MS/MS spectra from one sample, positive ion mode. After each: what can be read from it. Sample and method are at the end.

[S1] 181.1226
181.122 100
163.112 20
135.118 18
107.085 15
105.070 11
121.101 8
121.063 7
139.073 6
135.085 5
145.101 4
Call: [M+H]+ of C11H16O2, probably Dihydroactinidiolide, CC1(C)CCCC2(C)OC(=O)C=C12. Estimated probability 0.74. Observed at 3.2 min.
Structure candidates for C11H16O2 [M+H]+, most likely first: Dihydroactinidiolide, CC1(C)CCCC2(C)OC(=O)C=C12 74%; 3,6,6-trimethyl-4,5,7,7a-tetrahydro-1-benzofuran-2-one, CC1=C2CCC(C)(C)CC2OC1=O 6%; 3,4-dimethyl-1-oxaspiro[4.5]dec-3-en-2-one, CC1=C(C)C2(CCCCC2)OC1=O 5%; other 15%
Peak formulas, by exact mass: 105.070 C8H9+ (loss of C3H8O2); 107.085 C8H11+ (loss of C3H6O2); 121.101 C9H13+ (loss of C2H4O2); 135.118 C10H15+ (loss of CH2O2); 145.101 C11H13+ (loss of 2 H2O); 163.112 C11H15O+ (loss of H2O); 181.122 C11H17O2+ precursor

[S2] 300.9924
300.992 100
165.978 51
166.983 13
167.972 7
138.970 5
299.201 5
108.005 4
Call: Ranked ion formulas (unconfirmed): C10H6FN2O6S+ 0.72. Top candidate: [M+H]+ of C10H5FN2O6S. Observed at 6.0 min.

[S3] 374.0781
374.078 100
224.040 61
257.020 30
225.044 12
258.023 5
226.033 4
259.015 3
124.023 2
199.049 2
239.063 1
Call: C21H16N3S2+; most likely C21H15N3S2 as [M+H]+. No structure assigned. Estimated probability 0.79. Observed at 7.6 min.
Peak formulas, by exact mass: 224.040 C13H8N2S+•; 257.020 C13H9N2S2+; 374.078 C21H16N3S2+ precursor

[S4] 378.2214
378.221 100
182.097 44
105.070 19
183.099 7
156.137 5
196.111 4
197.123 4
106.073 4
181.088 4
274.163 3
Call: [M+H]+ of C28H27N; best candidate, uncertain: 4-(1-phenylethyl)-N-[4-(1-phenylethyl)phenyl]aniline, CC(c1ccccc1)c1ccc(Nc2ccc(C(C)c3ccccc3)cc2)cc1. Likely class: Benzene and substituted derivatives. Estimated probability 0.67. Observed at 8.5 min.
Structure candidates for C28H27N [M+H]+, most likely first: 4-(1-phenylethyl)-N-[4-(1-phenylethyl)phenyl]aniline, CC(c1ccccc1)c1ccc(Nc2ccc(C(C)c3ccccc3)cc2)cc1 67%; other 33%
Peak formulas, by exact mass: 105.070 C8H9+; 182.097 C13H12N+; 196.111 C14H14N+; 378.221 C28H28N+ precursor

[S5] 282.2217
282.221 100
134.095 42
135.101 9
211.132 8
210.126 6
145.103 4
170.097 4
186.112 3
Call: Composition C20H28N+; not identified further. A better scan would help confirm this. Observed at 8.5 min.

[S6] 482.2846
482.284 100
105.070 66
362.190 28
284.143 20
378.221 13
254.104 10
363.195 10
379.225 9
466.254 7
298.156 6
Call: Tentatively N,4-bis(1-phenylethyl)-N-[4-(1-phenylethyl)phenyl]aniline, CC(c1ccccc1)c1ccc(N(c2ccc(C(C)c3ccccc3)cc2)C(C)c2ccccc2)cc1 or a related isomer (C36H35N, [M+H]+). Estimated probability 0.51. Observed at 9.7 min.
Structure candidates for C36H35N [M+H]+, most likely first: N,4-bis(1-phenylethyl)-N-[4-(1-phenylethyl)phenyl]aniline, CC(c1ccccc1)c1ccc(N(c2ccc(C(C)c3ccccc3)cc2)C(C)c2ccccc2)cc1 34%; other 66%
Peak formulas, by exact mass: 105.070 C8H9+; 284.143 C21H18N+; 362.190 C27H24N+; 378.221 C28H28N+; 466.254 C35H32N+ (loss of CH4); 482.284 C36H36N+ precursor

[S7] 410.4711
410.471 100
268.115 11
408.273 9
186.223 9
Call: Tentative composition C28H60N+. A better scan would help confirm this. Observed at 9.8 min.

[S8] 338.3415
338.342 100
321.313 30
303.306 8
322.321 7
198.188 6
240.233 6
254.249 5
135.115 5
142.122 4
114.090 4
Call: Tentatively the lipid FA 22:1 amide (C22H43NO, [M+H]+). Estimated probability 0.64. Observed at 10.1 min.
Peak formulas, by exact mass: 142.122 C8H16NO+; 240.233 C15H30NO+ (loss of C7H14); 254.249 C16H32NO+ (loss of C6H12); 303.306 C22H39+ (loss of H2O + NH3); 321.313 C22H41O+ (loss of NH3); 338.342 C22H44NO+ precursor

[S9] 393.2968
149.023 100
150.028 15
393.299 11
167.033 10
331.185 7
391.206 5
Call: C22H42NaO4+; most likely C22H42O4 as [M+Na]+. No structure assigned. Observed at 10.1 min.

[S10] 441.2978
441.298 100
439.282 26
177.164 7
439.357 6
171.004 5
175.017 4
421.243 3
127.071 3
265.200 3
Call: Tentative composition C26H42NaO4+. A better scan would help confirm this. Observed at 10.2 min.

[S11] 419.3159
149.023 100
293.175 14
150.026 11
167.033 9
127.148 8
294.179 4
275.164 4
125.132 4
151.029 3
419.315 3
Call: Tentative composition C26H43O4+. Likely class: Benzene and substituted derivatives. Estimated probability 0.88. Observed at 10.3 min.
Structure candidates for C26H42O4 [M+H]+, most likely first: Dinonyl phthalate, CCCCCCCCCOC(=O)c1ccccc1C(=O)OCCCCCCCCC 9%; Diisononyl phthalate, CC(C)CCCCCCOC(=O)c1ccccc1C(=O)OCCCCCCC(C)C 7%; bis(4,5-dimethylheptyl) benzene-1,2-dicarboxylate, CCC(C)C(C)CCCOC(=O)c1ccccc1C(=O)OCCCC(C)C(C)CC 6%; Bis(3,5,5-trimethylhexyl) phthalate, CC(CCOC(=O)c1ccccc1C(=O)OCCC(C)CC(C)(C)C)CC(C)(C)C 5%; Octyl decyl phthalate, CCCCCCCCCCOC(=O)c1ccccc1C(=O)OCCCCCCCC 4%; other 69%
Peak formulas, by exact mass: 127.148 C9H19+; 149.023 C8H5O3+; 167.033 C8H7O4+; 275.164 C17H23O3+; 293.175 C17H25O4+; 419.315 C26H43O4+ precursor

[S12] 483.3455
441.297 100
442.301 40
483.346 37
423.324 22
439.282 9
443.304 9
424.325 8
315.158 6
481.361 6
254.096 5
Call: C29H48NaO4+; most likely C29H48O4 as [M+Na]+. No structure assigned. A better scan would help confirm this. Estimated probability 0.80. Observed at 10.3 min.
Structure candidates for C29H48O4 [M+Na]+, most likely first: CC(=O)OC1CCC2(C)C3CCC4(C)C(C(C)CCCC(C)C)CCC4C3CC(=O)C2(O)C1 13%; other 87%
Peak formulas, by exact mass: 315.158 C17H24NaO4+; 423.324 C27H44NaO2+ (loss of C2H4O2); 439.282 C26H40NaO4+ (loss of C3H8); 441.297 C26H42NaO4+ (loss of C3H6); 483.346 C29H48NaO4+ precursor

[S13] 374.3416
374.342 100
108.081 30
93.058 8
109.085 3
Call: C25H44NO+; most likely C25H43NO as [M+H]+. No structure assigned. Estimated probability 0.70. Observed at 10.4 min.
Structure candidates for C25H43NO [M+H]+, most likely first: N-(4-methylphenyl)octadecanamide, CCCCCCCCCCCCCCCCCC(=O)Nc1ccc(C)cc1 16%; other 84%
Peak formulas, by exact mass: 93.058 C6H7N+•; 108.081 C7H10N+; 374.342 C25H44NO+ precursor

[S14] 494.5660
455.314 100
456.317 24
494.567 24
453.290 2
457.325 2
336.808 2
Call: Tentative composition C34H72N+. Some main peaks are unassigned, so the spectrum may be mixed. Observed at 10.7 min.

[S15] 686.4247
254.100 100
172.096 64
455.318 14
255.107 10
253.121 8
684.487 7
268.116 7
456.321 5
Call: Ranked ion formulas (unconfirmed): C32H65NO12P+ 0.13. Observed at 10.8 min.

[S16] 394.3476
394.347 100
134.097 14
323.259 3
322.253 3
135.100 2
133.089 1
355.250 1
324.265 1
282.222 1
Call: [M+H]+ of C28H43N, probably DODPA, CC(C)(C)CC(C)(C)c1ccc(Nc2ccc(C(C)(C)CC(C)(C)C)cc2)cc1. Likely class: Benzene and substituted derivatives. Estimated probability 0.71. Observed at 11.0 min.
Structure candidates for C28H43N [M+H]+, most likely first: DODPA, CC(C)(C)CC(C)(C)c1ccc(Nc2ccc(C(C)(C)CC(C)(C)C)cc2)cc1 71%; CCCCCC(C)(C)c1ccc(Nc2ccc(C(C)(C)CCCCC)cc2)cc1 12%; CCC(C)(C)C(C)(C)c1ccc(Nc2ccc(C(C)(C)C(C)(C)CC)cc2)cc1 4%; other 13%
Peak formulas, by exact mass: 134.097 C9H12N+; 322.253 C23H32N+ (loss of C5H12); 323.259 C23H33N+•; 394.347 C28H44N+ precursor

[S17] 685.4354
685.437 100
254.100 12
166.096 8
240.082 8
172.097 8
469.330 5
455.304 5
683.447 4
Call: Tentative composition C42H63NaO4P+. This ion alone may not settle the call. Observed at 11.2 min.

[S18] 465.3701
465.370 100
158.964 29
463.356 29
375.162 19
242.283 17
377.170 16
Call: Tentative composition C30H50NaO2+. Observed at 11.2 min.

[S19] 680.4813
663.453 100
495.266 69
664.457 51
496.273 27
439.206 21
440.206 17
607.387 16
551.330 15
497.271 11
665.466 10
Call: [M+NH4]+ of C42H63O4P, probably Tris(2,4-di-tert-butylphenyl)phosphate, CC(C)(C)c1ccc(OP(=O)(Oc2ccc(C(C)(C)C)cc2C(C)(C)C)Oc2ccc(C(C)(C)C)cc2C(C)(C)C)c(C(C)(C)C)c1. Likely class: Organic phosphoric acids and derivatives. Estimated probability 0.83. Observed at 11.3 min.
Structure candidates for C42H63O4P [M+NH4]+, most likely first: Tris(2,4-di-tert-butylphenyl)phosphate, CC(C)(C)c1ccc(OP(=O)(Oc2ccc(C(C)(C)C)cc2C(C)(C)C)Oc2ccc(C(C)(C)C)cc2C(C)(C)C)c(C(C)(C)C)c1 83%; other 17%
Peak formulas, by exact mass: 439.206 C26H32O4P+; 495.266 C30H40O4P+; 496.273 C30H41O4P+•; 551.330 C34H48O4P+; 607.387 C38H56O4P+ (loss of C4H11N); 663.453 C42H64O4P+ (loss of NH3); 664.457 C42H65O4P+•

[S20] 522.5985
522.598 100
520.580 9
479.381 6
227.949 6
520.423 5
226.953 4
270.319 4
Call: Composition C36H76N+; not identified further. Observed at 12.0 min.

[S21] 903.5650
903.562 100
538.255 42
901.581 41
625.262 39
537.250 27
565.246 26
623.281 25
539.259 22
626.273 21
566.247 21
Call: C55H75N4O7+; most likely C55H74N4O7 as [M+H]+. No structure assigned. Likely class: Tetrapyrroles and derivatives. Estimated probability 0.74. Observed at 12.3 min.
Structure candidates for C55H74N4O7 [M+H]+, most likely first: C=Cc1c(C)c2cc3nc(c4c5nc(cc6[nH]c(cc1[nH]2)c(C)c6CC)C(C)=C5C(=O)OC4(O)C(=O)OC)C(CCC(=O)OCC=C(C)CCCC(C)CCCC(C)CCCC(C)C)C3C 53%; CCC1=C(C)C2=NC1=CC1=C(C)C3=C(O)C(O)(C(=O)OC)C(=C4NC(=CC5=NC(=C2)C(C(C)=O)=C5C)C(C)C4CCC(=O)OCC=C(C)CCCC(C)CCCC(C)CCCC(C)C)C3=N1 3%; other 44%
Peak formulas, by exact mass: 537.250 C32H33N4O4+; 539.259 C38H35O3+; 565.246 C33H33N4O5+; 625.262 C35H37N4O7+; 626.273 C35H38N4O7+•; 903.562 C55H75N4O7+ precursor

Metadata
Species: Cyanobacteria
Mass spectrometer: maXis
Project: Cyanobacteria Plate 32 33 34
